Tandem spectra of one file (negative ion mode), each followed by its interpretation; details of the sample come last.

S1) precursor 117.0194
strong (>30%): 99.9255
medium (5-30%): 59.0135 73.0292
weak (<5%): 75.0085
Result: Main product ions: 75.0085 C2H3O3-, 73.0292 C3H5O2-, 59.0135 C2H3O2-. C4H5O4-; most likely C4H6O4 as [M-H]-. No structure assigned. The spectrum may be mixed. Observed at 724 s. CE 35.

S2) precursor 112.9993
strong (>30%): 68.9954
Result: Best ion formula, uncertain: C3HN2O3-. This scan alone may not settle the call. Some main peaks are unassigned, so the spectrum may be mixed. The spectrum may be mixed. Observed at 724 s. CE 35.

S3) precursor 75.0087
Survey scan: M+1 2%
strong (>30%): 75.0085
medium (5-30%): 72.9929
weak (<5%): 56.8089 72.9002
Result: The ion is C2H3O3-. This scan alone may not settle the call. Observed at 721 s. CE 35.

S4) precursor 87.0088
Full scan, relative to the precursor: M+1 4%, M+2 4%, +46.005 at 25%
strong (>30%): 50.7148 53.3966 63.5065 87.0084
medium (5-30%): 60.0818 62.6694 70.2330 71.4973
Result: Best ion formula, uncertain: C3H3O3-. This scan alone may not settle the call. Some main peaks are unassigned, so the spectrum may be mixed. Observed at 723 s. CE 35.

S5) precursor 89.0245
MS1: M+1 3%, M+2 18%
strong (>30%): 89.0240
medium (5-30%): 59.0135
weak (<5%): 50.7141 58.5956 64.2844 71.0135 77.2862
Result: Losses from the precursor: H2O to 71.0135, CH2O to 59.0135. Peaks explained: 71.0135 C3H3O2-, 59.0135 C2H3O2-. C3H5O3-; most likely C3H6O3 as [M-H]-. No structure assigned. Class: Organooxygen compounds. (p = 0.99). Observed at 721 s. CE 35.
Possible structures for C3H6O3 [M-H]- (probability): Glyceraldehyde, O=CC(O)CO 0.18; 3-hydroxypropionic acid, O=C(O)CCO 0.16; Lactic acid, CC(O)C(=O)O 0.05; something else 0.61

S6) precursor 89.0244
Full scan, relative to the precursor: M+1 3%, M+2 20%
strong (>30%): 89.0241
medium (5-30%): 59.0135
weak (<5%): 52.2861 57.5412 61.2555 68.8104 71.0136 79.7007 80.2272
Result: Losses from the precursor: H2O to 71.0136, CH2O to 59.0135. Fragment formulas: 71.0136 C3H3O2-, 59.0135 C2H3O2-. C3H5O3-; most likely C3H6O3 as [M-H]-. No structure assigned. Observed at 726 s. CE 35.

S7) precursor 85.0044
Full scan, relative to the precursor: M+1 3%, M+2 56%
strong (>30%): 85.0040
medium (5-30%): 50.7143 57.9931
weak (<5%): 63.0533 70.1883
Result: Losses from the precursor: HCN to 57.9931. C2HN2O2-; most likely C2H2N2O2 as [M-H]-. No structure assigned. Observed at 724 s. CE 35.

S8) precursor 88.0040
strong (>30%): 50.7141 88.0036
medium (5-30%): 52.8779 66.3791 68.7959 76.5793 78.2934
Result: The ion is C2H2NO3-. This scan alone may not settle the call. Observed at 725 s. CE 35.

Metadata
Source: Homo sapiens
Acquired on: Thermo Orbitrap Fusion Lumos Tribrid
Material: pre-infusion CD19 CAR-T cells
Method: HILIC negative mode
Clinical group: leukemia
Sample: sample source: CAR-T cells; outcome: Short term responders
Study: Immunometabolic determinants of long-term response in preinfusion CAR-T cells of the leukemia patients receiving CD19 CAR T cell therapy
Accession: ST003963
